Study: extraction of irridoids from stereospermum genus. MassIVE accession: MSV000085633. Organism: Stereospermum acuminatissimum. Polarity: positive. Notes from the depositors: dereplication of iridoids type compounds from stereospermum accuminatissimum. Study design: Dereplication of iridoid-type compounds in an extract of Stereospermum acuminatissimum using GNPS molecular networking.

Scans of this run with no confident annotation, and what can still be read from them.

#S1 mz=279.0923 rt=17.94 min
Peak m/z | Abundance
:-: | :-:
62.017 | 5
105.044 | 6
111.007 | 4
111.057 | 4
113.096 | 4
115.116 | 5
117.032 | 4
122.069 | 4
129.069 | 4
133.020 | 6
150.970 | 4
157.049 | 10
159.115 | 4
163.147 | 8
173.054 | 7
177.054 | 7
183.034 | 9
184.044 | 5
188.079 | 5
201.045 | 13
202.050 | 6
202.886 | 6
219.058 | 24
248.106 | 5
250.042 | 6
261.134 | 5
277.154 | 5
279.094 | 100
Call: Best ion formula, uncertain: C18H16OP+.

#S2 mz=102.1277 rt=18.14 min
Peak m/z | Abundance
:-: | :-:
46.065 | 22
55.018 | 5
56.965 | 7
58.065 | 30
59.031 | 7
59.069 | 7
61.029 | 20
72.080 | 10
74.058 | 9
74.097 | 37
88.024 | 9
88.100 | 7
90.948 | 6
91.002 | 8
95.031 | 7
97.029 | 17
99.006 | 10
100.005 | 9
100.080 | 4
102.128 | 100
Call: Best ion formula, uncertain: C6H16N+. This spectrum alone may not be enough to confirm it.

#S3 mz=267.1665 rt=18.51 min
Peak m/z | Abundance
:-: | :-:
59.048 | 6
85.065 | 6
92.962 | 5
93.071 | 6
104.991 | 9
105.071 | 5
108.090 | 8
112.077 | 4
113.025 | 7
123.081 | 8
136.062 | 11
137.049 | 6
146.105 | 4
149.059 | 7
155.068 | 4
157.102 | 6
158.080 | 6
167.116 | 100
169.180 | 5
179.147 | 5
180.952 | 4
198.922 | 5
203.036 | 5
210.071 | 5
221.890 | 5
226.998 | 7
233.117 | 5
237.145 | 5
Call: Fragments with one fitting formula: 85.065 C5H9O+.

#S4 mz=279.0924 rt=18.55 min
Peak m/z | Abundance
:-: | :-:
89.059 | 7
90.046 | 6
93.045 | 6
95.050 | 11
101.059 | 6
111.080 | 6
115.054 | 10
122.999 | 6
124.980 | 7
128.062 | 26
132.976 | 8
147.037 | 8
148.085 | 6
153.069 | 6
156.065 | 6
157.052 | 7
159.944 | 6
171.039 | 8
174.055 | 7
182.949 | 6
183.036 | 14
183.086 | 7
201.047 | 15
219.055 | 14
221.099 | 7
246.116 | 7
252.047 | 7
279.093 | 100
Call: Best ion formula, uncertain: C18H16OP+.

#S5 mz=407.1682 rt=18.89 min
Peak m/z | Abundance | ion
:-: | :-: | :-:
119.049 | 26 | C8H7O+
121.072 | 5 | 
121.099 | 5 | 
123.043 | 5 | 
137.058 | 11 | 
138.960 | 5 | 
141.018 | 5 | C6H5O4+
147.045 | 100 | C9H7O2+
151.075 | 5 | C9H11O2+
152.938 | 6 | 
153.044 | 5 | 
160.009 | 6 | 
160.048 | 5 | 
165.055 | 7 | C9H9O3+
167.073 | 7 | 
167.118 | 5 | 
193.092 | 7 | 
194.075 | 5 | 
197.079 | 11 | 
198.087 | 5 | 
206.996 | 6 | 
207.102 | 5 | C12H15O3+
214.997 | 5 | 
225.226 | 5 | 
270.022 | 5 | 
361.144 | 5 | 
363.996 | 5 | 
378.895 | 5 | 
Call: Likely formula C21H26O8 ([M+H]+, ion C21H27O8+).

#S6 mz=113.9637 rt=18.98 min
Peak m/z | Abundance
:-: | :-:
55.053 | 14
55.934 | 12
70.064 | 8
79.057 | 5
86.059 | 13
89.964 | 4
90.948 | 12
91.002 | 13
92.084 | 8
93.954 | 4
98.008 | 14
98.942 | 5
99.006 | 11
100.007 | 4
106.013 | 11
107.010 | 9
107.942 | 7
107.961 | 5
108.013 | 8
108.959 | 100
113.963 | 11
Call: Reads as inorganic or metal-containing ion.

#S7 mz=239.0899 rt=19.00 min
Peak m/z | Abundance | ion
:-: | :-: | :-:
67.055 | 8 | C5H7+
89.038 | 15 | C7H5+
90.047 | 16 | C7H6+•
95.049 | 11 | C6H7O+
97.079 | 6 | 
102.048 | 9 | 
104.063 | 9 | 
107.049 | 9 | C7H7O+
107.085 | 7 | C8H11+
118.041 | 34 | C8H6O+•
119.048 | 7 | 
126.973 | 9 | 
128.061 | 7 | 
133.066 | 9 | 
149.060 | 7 | C9H9O2+ (C3H6O3 lost)
155.974 | 10 | 
163.039 | 16 | C9H7O3+ (C3H8O2 lost)
174.033 | 9 | 
176.022 | 11 | 
179.070 | 8 | C10H11O3+ (C2H4O2 lost)
191.995 | 7 | 
193.086 | 33 | C11H13O3+ (CH2O2 lost)
198.063 | 7 | 
206.056 | 12 | 
220.068 | 11 | 
221.082 | 100 | C12H13O4+ (H2O lost)
222.085 | 18 | 
239.092 | 13 | C12H15O5+ (precursor)
Call: Best ion formula, uncertain: C12H15O5+.

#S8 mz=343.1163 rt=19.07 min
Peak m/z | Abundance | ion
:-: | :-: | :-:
91.054 | 26 | C7H7+
93.034 | 11 | C6H5O+
105.071 | 5 | 
107.050 | 15 | C7H7O+
115.004 | 7 | 
117.069 | 5 | C9H9+
119.049 | 39 | C8H7O+
120.052 | 7 | 
121.029 | 40 | C7H5O2+
121.064 | 14 | C8H9O+
122.073 | 6 | 
123.082 | 19 | 
131.050 | 8 | 
137.060 | 8 | C8H9O2+
143.085 | 6 | C11H11+
147.045 | 100 | C9H7O2+
148.048 | 10 | 
149.060 | 40 | C9H9O2+
151.076 | 57 | C9H11O2+
179.070 | 31 | C10H11O3+
193.120 | 5 | 
240.230 | 6 | 
251.163 | 6 | 
265.087 | 5 | 
266.091 | 5 | 
297.113 | 9 | C18H17O4+ (CH2O2 lost)
325.107 | 7 | C19H17O5+ (H2O lost)
343.118 | 21 | C19H19O6+ (precursor)
Call: Likely formula C19H18O6 ([M+H]+, ion C19H19O6+).

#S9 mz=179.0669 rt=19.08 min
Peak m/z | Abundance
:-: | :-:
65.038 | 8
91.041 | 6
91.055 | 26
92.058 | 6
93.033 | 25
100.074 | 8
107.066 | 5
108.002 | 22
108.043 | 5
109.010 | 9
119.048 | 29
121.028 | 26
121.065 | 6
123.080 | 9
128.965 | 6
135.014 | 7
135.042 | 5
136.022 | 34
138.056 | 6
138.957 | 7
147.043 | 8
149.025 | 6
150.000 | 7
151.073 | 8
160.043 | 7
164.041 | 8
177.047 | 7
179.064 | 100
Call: Neutral losses: CO to 151.073. Fragments with one fitting formula: 65.038 C5H5+.

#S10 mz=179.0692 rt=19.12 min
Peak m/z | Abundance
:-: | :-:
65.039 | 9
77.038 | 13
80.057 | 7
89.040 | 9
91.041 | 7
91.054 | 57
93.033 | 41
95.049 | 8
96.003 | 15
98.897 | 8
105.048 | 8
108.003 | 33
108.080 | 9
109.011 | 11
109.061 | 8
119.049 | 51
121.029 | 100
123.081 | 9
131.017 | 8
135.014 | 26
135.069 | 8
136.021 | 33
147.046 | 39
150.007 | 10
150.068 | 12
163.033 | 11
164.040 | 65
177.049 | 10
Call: Neutral losses: C2H4O2 to 119.049. Fragments with one fitting formula: 123.081 C8H11O+, 95.049 C6H7O+, 93.033 C6H5O+, 91.054 C7H7+, 77.038 C6H5+, 65.039 C5H5+.

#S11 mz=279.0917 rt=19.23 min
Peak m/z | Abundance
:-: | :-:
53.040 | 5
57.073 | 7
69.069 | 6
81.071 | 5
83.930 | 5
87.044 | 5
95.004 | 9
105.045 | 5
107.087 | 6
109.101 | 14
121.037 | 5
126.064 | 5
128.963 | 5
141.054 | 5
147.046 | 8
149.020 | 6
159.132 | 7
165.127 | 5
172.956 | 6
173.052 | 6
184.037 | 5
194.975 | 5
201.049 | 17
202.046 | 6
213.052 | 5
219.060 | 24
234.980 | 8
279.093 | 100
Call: Best ion formula, uncertain: C18H16OP+. A better scan would help confirm this.

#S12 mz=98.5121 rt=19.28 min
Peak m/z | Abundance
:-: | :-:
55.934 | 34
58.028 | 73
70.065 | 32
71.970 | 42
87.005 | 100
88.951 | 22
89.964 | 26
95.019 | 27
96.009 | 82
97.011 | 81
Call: No confident match or formula.

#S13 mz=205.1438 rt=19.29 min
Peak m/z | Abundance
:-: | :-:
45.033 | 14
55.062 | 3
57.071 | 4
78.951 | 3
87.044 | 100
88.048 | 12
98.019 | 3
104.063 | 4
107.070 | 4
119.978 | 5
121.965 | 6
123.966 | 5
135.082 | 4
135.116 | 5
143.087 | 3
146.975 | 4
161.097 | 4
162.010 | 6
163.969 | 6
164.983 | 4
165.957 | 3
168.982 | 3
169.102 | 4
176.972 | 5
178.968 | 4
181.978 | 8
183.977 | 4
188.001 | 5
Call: Fragments with one fitting formula: 87.044 C4H7O2+, 45.033 C2H5O+.

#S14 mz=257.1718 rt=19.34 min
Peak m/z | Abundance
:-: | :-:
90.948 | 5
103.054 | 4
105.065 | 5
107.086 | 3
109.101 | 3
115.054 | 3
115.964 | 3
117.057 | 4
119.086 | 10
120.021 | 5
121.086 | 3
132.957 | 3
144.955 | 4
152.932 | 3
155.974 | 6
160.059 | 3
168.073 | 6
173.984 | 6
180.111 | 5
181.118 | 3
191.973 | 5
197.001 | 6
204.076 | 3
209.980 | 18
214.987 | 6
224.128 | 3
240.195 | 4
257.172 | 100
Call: Fragments with one fitting formula: 121.086 C5H13O3+.

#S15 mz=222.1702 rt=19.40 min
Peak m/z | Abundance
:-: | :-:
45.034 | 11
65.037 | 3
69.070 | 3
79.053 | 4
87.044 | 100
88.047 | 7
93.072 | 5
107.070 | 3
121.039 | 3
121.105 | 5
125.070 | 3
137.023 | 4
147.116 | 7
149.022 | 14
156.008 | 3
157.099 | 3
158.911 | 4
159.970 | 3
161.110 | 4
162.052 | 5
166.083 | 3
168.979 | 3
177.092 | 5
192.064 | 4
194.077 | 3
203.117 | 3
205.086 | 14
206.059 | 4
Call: Fragments with one fitting formula: 45.034 C2H5O+.

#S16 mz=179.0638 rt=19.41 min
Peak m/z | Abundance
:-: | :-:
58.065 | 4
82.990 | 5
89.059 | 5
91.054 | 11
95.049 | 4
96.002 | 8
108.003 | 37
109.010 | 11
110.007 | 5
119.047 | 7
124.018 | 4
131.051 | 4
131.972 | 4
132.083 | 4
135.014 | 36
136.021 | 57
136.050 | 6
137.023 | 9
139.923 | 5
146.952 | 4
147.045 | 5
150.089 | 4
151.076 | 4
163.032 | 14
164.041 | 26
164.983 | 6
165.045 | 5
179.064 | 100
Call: Fragments with one fitting formula: 91.054 C7H7+.

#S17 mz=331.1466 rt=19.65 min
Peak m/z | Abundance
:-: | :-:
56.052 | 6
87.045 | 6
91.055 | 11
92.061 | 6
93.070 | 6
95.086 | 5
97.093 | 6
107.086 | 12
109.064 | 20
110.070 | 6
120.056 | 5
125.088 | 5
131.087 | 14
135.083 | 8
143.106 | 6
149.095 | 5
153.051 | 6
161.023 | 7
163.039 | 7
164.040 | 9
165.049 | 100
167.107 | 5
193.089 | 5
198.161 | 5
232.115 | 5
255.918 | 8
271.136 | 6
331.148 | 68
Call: Fragments with one fitting formula: 167.107 C10H15O2+, 120.056 C6H6N3+, 93.070 C7H9+, 91.055 C7H7+.

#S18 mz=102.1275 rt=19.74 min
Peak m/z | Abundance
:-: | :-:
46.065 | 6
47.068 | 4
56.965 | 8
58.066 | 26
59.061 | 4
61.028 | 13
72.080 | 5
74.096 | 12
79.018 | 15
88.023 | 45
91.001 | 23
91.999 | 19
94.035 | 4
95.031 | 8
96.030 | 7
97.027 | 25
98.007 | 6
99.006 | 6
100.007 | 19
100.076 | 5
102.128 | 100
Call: Likely formula C6H15N ([M+H]+, ion C6H16N+). Some main peaks are unassigned, so the spectrum may be mixed.

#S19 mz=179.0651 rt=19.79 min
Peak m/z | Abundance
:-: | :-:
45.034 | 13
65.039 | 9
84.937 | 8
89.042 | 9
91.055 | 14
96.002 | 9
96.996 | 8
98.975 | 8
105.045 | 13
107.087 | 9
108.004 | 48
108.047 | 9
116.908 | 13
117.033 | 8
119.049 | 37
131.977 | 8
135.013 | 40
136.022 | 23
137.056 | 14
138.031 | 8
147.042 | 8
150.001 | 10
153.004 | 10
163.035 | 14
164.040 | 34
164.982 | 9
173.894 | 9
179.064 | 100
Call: Neutral losses: C2H2O to 137.056. Fragments with one fitting formula: 105.045 C6H5N2+, 65.039 C5H5+, 45.034 C2H5O+.
